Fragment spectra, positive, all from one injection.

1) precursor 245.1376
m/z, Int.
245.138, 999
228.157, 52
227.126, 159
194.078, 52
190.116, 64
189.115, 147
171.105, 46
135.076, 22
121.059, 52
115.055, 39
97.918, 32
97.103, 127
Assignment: Tentative composition C12H21O5+. This scan alone may not settle the call. Elutes at 180 s.

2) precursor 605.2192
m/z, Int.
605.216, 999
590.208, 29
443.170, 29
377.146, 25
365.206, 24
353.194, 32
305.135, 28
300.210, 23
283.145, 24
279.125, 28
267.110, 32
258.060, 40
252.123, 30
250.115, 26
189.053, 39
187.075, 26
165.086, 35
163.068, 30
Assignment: Tentative composition C28H38NaO13+. This scan alone may not settle the call. Elutes at 163 s.

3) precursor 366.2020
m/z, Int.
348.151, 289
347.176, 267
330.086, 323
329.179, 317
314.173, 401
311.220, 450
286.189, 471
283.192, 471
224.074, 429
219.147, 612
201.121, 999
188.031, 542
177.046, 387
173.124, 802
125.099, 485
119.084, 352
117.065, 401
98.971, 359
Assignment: Tentative composition C18H28N3O5+. This scan alone may not settle the call. Elutes at 168 s.

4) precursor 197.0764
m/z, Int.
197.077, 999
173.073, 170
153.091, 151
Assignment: Tentative composition C8H14NaO4+. This ion alone may not settle the call. Elutes at 159 s.

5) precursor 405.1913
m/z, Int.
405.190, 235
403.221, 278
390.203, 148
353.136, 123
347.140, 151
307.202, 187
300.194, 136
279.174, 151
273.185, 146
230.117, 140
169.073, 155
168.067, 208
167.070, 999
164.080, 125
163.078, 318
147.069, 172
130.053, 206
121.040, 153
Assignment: Composition C22H29O7+; not identified further. This scan alone may not settle the call. Some main peaks are unassigned, so the spectrum may be mixed. Elutes at 182 s.

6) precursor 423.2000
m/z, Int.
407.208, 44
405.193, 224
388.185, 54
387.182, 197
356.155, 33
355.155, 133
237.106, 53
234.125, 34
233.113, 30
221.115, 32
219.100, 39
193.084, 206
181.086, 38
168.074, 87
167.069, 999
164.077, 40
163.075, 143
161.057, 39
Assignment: Tentatively 5,5'-Dimethoxysecoisolariciresinol, COc1cc(CC(CO)C(CO)Cc2cc(OC)c(O)c(OC)c2)cc(OC)c1O (C22H30O8, [M+H]+). Likely class: Dibenzylbutane lignans. (p = 0.57). Elutes at 180 s.
Candidates for C22H30O8 [M+H]+, with the chance of each: 57% 5,5'-Dimethoxysecoisolariciresinol, COc1cc(CC(CO)C(CO)Cc2cc(OC)c(O)c(OC)c2)cc(OC)c1O; 43% something else
Annotated peaks: m/z 163.075 C10H11O2+; m/z 167.069 C9H11O3+; m/z 355.155 C21H23O5+ (CH8O3 lost); m/z 387.182 C22H27O6+ (2 H2O lost); m/z 405.193 C22H29O7+ (H2O lost)

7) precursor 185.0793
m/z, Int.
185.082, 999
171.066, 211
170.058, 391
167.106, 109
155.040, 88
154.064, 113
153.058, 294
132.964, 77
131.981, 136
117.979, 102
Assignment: Composition C9H13O4+; not identified further. This scan alone may not settle the call. Elutes at 161 s.

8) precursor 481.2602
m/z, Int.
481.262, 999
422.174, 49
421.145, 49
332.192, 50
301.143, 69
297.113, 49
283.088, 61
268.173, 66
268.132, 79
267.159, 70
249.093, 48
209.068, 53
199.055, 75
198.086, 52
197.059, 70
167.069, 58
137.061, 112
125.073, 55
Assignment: Composition C20H42NaO11+; not identified further. This ion alone may not settle the call. Elutes at 161 s.

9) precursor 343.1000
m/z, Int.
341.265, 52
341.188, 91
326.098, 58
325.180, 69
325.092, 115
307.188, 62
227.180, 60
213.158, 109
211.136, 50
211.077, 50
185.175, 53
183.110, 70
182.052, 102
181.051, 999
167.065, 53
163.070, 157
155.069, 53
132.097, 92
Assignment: Tentative composition C15H19O9+. This scan alone may not settle the call. Some main peaks are unassigned, so the spectrum may be mixed. Elutes at 170 s.

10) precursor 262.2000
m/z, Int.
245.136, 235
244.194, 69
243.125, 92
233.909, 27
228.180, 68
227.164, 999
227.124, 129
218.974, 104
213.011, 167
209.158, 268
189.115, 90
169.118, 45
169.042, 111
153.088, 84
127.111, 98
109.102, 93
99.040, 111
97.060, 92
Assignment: Composition C13H28NO4+; not identified further. This scan alone may not settle the call. Elutes at 176 s.

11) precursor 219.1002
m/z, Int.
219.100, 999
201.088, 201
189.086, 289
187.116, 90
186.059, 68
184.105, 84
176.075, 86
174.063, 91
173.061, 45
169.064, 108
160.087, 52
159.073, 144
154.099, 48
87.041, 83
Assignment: Composition C13H15O3+; not identified further. This scan alone may not settle the call. Elutes at 164 s.

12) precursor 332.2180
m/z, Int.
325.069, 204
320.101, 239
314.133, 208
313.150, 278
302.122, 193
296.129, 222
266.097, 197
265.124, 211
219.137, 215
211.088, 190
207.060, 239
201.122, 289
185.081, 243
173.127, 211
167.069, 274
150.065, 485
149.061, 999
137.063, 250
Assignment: Tentative composition C15H30N3O5+. This scan alone may not settle the call. Some main peaks are unassigned, so the spectrum may be mixed. Elutes at 161 s.

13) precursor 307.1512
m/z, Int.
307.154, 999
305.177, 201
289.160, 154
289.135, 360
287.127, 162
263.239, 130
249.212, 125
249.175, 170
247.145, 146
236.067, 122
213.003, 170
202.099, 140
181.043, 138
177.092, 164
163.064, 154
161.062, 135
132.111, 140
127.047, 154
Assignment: Tentative composition C15H24NaO5+. This scan alone may not settle the call. Elutes at 174 s.

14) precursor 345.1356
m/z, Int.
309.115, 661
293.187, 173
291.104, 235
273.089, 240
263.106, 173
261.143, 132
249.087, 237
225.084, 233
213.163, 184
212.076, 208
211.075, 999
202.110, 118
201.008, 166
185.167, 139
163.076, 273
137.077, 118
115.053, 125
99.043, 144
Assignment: Tentative composition C19H21O6+. This scan alone may not settle the call. Elutes at 162 s.

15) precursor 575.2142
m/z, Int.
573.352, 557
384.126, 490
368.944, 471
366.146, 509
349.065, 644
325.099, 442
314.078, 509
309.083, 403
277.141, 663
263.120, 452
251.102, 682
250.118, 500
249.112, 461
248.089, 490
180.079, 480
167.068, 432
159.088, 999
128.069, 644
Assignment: Tentative composition C27H36NaO12+. This scan alone may not settle the call. (p = 0.71). Elutes at 172 s.
Annotated peaks: m/z 167.068 C7H12NaO3+; m/z 249.112 C14H17O4+; m/z 251.102 C15H16NaO2+; m/z 309.083 C11H17O10+

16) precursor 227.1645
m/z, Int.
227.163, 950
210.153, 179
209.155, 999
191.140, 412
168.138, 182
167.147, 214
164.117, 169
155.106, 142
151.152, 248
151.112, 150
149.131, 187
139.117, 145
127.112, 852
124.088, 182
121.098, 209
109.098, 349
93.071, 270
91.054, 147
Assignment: Tentative composition C13H23O3+. Elutes at 176 s.

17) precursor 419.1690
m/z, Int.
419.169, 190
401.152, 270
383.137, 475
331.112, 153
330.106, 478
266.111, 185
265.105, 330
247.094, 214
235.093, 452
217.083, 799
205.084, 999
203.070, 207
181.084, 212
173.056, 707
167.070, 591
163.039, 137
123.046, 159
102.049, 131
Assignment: Composition C22H27O8+; not identified further. Some main peaks are unassigned, so the spectrum may be mixed. Elutes at 181 s.

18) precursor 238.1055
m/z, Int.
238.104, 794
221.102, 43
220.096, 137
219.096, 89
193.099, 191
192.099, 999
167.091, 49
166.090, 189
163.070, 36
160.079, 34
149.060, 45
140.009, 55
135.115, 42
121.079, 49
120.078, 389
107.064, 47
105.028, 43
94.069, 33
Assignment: Neutral losses: H2O to 220.096, CH2O2 to 192.099. Elutes at 169 s.

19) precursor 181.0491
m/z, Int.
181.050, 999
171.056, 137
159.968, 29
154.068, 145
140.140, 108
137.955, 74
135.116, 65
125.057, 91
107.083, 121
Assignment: Tentative composition C9H9O4+. This scan alone may not settle the call. Elutes at 165 s.

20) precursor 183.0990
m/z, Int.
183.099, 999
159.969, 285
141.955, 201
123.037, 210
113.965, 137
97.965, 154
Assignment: Likely inorganic or metal-containing ion. This scan alone may not settle the call. (p = 0.71). Elutes at 163 s.

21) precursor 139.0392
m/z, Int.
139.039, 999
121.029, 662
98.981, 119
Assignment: C7H7O3+; most likely C7H6O3 as [M+H]+. No structure assigned. This scan alone may not settle the call. (p = 0.85). Elutes at 173 s.
Candidates for C7H6O3 [M+H]+, with the chance of each: 35% Salicylic acid, O=C(O)c1ccccc1O; 5% 6-hydroxy-5-oxocyclohexa-1,3-diene-1-carbaldehyde, O=CC1=CC=CC(=O)C1O; 5% cyclohept-3-ene-1,2,5-trione, O=C1C=CC(=O)C(=O)CC1; 55% something else
Annotated peaks: m/z 121.029 C7H5O2+ (H2O lost); m/z 139.039 precursor

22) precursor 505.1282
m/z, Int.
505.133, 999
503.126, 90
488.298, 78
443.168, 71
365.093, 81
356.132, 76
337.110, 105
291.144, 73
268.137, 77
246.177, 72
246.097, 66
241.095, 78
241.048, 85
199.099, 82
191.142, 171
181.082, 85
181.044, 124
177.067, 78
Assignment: Tentative composition C22H26NaO12+. This scan alone may not settle the call. Elutes at 173 s.

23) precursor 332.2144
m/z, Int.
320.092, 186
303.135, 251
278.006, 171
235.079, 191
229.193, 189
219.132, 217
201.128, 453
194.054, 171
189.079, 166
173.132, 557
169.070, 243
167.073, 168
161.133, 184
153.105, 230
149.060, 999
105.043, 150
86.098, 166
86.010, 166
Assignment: Tentative composition C15H30N3O5+. This scan alone may not settle the call. (p = 0.67). Elutes at 160 s.
Candidates for C15H29N3O5 [M+H]+, with the chance of each: 12% Ser-Leu-Leu, CC(C)CC(NC(=O)C(CC(C)C)NC(=O)C(N)CO)C(=O)O; 7% Ser-Ile-Ile, CCC(C)C(NC(=O)C(NC(=O)C(N)CO)C(C)CC)C(=O)O; 6% Thr-Val-Leu, CC(C)CC(NC(=O)C(NC(=O)C(N)C(C)O)C(C)C)C(=O)O; 5% Ser-Leu-Ile, CCC(C)C(NC(=O)C(CC(C)C)NC(=O)C(N)CO)C(=O)O; 5% Ser-Ile-Leu, CCC(C)C(NC(=O)C(N)CO)C(=O)NC(CC(C)C)C(=O)O; 65% something else
Annotated peaks: m/z 86.098 C5H12N+; m/z 149.060 C9H9O2+; m/z 161.133 C12H17+; m/z 173.132 C13H17+; m/z 201.128 C14H17O+; m/z 219.132 C9H19N2O4+; m/z 229.193 C12H25N2O2+

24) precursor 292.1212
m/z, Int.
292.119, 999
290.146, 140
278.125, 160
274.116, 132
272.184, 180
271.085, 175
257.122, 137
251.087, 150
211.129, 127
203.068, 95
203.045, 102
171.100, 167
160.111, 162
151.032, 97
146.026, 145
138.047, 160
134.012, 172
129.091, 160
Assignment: Tentative composition C12H22NO5S+. This scan alone may not settle the call. Elutes at 169 s.

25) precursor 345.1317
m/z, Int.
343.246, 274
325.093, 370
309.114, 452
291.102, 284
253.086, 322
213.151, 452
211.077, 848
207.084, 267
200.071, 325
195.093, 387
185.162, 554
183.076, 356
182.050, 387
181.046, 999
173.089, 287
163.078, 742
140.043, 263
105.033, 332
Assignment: Tentative composition C19H21O6+. This scan alone may not settle the call. Some main peaks are unassigned, so the spectrum may be mixed. Elutes at 163 s.

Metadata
Source: Homo sapiens
Mass spectrometer: maXis
Preparation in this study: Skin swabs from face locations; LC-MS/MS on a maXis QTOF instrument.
Treatment: Colgate facial cleanser
Material: facial skin swab
Time: day 1, 4 hours after first use
Data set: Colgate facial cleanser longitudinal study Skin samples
